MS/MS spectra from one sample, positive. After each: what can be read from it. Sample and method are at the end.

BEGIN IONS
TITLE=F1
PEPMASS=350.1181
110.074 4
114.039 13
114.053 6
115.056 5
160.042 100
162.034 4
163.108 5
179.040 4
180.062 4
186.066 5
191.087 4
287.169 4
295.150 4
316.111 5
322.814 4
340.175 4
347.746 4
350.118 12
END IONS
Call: Tentatively Ampicillin, CC1(C)SC2C(NC(=O)C(N)c3ccccc3)C(=O)N2C1C(=O)O or a related isomer (C16H19N3O4S, [M+H]+). Confidence 0.65. It comes off at 2.9 min.
Peaks: 350.118 C16H20N3O4S+ precursor; 186.066 C10H8N3O+ (C6H12O3S lost); 163.108 C6H15N2O3+ (C10H5NOS lost); 160.042 C6H10NO2S+ (C10H10N2O2 lost); 115.056 C6H11S+; 114.053 C5H8NO2+; 114.039 C5H8NS+
Possible structures for C16H19N3O4S [M+H]+ (probability): Ampicillin, CC1(C)SC2C(NC(=O)C(N)c3ccccc3)C(=O)N2C1C(=O)O (32%); something else (68%)

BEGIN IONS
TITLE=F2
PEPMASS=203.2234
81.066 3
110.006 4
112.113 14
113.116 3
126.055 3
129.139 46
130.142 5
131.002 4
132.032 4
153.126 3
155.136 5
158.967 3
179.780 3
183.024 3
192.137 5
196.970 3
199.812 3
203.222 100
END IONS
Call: Likely formula C10H26N4 ([M+H]+, ion C10H27N4+). Class: Organonitrogen compounds. A better scan would help confirm this. Confidence 0.87. It comes off at 2.6 min.
Peaks: 203.222 C10H27N4+ precursor; 129.139 C7H17N2+ (C3H10N2 lost)
Possible structures for C10H26N4 [M+H]+ (probability): Spermine, NCCCNCCCCNCCCN (30%); Thermospermine, NCCCCNCCCNCCCN (8%); something else (62%)

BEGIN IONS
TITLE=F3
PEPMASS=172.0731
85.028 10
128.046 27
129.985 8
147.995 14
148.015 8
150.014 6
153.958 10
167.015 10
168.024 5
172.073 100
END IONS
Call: [M+H]+ of C6H9N3O3; best candidate, uncertain: Metronidazole, Cc1ncc([N+](=O)[O-])n1CCO. It comes off at 4.0 min.

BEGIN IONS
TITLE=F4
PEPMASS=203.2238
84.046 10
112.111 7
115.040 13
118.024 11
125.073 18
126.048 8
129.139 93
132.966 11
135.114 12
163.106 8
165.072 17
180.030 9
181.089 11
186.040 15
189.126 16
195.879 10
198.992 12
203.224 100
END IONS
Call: Tentatively Spermine, NCCCNCCCCNCCCN or a related isomer (C10H26N4, [M+H]+). It comes off at 4.1 min.

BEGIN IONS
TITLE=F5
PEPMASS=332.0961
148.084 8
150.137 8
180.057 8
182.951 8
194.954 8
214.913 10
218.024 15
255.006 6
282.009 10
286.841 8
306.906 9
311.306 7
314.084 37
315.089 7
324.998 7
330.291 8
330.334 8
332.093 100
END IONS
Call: Tentative composition C11H19NNaO9+. This ion alone may not settle the call. It comes off at 7.5 min.

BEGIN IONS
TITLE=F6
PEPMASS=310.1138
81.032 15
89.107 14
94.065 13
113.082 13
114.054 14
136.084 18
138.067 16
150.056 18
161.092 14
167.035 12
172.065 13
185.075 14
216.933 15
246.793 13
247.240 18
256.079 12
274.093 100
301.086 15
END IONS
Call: Mass differences fit 2 H2O to 274.093. Small ions: 89.107 C4H13N2+. Formula candidates: C12H16N5O5+ (73% of fragment height). It comes off at 2.7 min.

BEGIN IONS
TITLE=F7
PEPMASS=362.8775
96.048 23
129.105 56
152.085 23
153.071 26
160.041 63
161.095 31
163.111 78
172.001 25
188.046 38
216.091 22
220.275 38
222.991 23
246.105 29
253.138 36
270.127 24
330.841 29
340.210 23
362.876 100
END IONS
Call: Not annotated. It comes off at 2.5 min.

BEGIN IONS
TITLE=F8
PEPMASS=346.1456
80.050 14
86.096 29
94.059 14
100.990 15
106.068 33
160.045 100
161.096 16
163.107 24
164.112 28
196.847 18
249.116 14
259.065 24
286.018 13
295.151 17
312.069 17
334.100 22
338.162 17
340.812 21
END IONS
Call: Small ions: 86.096 C5H12N+, 80.050 C5H6N+. Commonly read as 86.096 (leucine or isoleucine immonium), though other structures fit. It comes off at 3.8 min.

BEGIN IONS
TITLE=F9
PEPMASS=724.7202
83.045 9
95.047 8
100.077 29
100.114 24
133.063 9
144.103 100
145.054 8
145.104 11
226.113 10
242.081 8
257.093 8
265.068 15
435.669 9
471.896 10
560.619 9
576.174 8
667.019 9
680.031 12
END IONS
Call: Formula candidates: C46H94NO4+ (41% of fragment height). If C46H94NO4+: peaks explained: 560.619 C39H78N+, 133.063 C9H9O+. It comes off at 2.1 min.

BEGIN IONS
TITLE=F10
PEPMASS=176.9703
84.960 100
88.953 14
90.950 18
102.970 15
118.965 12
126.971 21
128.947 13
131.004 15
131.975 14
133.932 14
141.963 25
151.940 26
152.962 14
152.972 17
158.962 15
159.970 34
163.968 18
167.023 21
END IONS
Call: Tentative composition CH7O6P2+. Much of the strong signal is not assigned to this ion. It comes off at 15.0 min.

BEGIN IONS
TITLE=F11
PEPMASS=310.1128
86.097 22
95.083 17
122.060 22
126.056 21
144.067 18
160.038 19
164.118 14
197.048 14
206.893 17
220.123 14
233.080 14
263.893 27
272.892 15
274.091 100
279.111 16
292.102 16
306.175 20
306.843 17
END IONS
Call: Tentative composition C11H20NO9+. The call may need more than this one scan. It comes off at 4.9 min.

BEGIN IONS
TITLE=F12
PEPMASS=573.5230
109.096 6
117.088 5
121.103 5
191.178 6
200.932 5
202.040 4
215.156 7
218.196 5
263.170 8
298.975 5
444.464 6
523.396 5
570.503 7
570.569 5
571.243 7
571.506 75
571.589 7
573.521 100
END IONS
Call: Tentative composition C38H69O3+. This ion alone may not settle the call. It comes off at 12.6 min.

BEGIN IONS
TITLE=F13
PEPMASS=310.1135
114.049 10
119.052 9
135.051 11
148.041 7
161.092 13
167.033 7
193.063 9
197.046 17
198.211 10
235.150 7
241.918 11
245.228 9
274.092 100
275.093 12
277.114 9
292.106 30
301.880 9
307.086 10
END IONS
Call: Likely formula C11H19NO9 ([M+H]+, ion C11H20NO9+). Confidence 0.72. It comes off at 6.0 min.
Peaks: 274.092 C11H16NO7+ (2 H2O lost); 197.046 C9H9O5+ (C2H11NO4 lost); 167.033 C8H7O4+ (C3H13NO5 lost); 148.041 C8H6NO2+ (C3H14O7 lost)
Possible structures for C11H19NO9 [M+H]+ (probability): CC(=O)NC(C(O)C(O)CO)C1OC(O)(C(=O)O)CC1O (19%); N-acetylneuraminate, CC(=O)NC1C(O)CC(O)(C(=O)O)OC1C(O)C(O)CO (14%); Aceneuramic acid, CC(=O)NC(C(O)CC(=O)C(=O)O)C(O)C(O)C(O)CO (10%); something else (57%)

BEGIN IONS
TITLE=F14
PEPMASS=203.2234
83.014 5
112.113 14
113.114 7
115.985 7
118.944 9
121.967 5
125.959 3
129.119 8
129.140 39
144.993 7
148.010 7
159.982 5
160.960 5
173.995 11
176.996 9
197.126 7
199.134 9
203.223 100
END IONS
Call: Tentatively Spermine, NCCCNCCCCNCCCN or a related isomer (C10H26N4, [M+H]+). It comes off at 2.1 min.

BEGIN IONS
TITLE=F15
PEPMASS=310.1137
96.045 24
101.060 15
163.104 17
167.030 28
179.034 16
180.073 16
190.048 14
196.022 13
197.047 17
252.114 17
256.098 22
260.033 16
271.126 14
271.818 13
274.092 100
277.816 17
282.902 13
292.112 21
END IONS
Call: Mass differences fit 2 H2O to 274.092. It comes off at 3.9 min.

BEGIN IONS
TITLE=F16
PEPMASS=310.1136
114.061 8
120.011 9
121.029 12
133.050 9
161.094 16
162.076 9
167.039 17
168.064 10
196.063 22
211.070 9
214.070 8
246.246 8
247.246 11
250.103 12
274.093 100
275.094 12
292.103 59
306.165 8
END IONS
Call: Likely formula C11H19NO9 ([M+H]+, ion C11H20NO9+). Confidence 0.81. It comes off at 3.3 min.
Peaks: 292.103 C11H18NO8+ (H2O lost); 274.093 C11H16NO7+ (2 H2O lost); 214.070 C9H12NO5+ (C2H8O4 lost); 168.064 C8H10NO3+ (C3H10O6 lost); 162.076 C6H12NO4+ (C5H8O5 lost); 133.050 C5H9O4+ (C6H11NO5 lost); 121.029 C7H5O2+ (C4H15NO7 lost)
Possible structures for C11H19NO9 [M+H]+ (probability): CC(=O)NC(C(O)C(O)CO)C1OC(O)(C(=O)O)CC1O (15%); N-acetylneuraminate, CC(=O)NC1C(O)CC(O)(C(=O)O)OC1C(O)C(O)CO (11%); Aceneuramic acid, CC(=O)NC(C(O)CC(=O)C(=O)O)C(O)C(O)C(O)CO (9%); CC(=O)NC1C(O)CC2(OC1C(O)C(O)CO)OC2(O)O (6%); something else (59%)

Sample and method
MS platform: maXis
Run type: blank
Method: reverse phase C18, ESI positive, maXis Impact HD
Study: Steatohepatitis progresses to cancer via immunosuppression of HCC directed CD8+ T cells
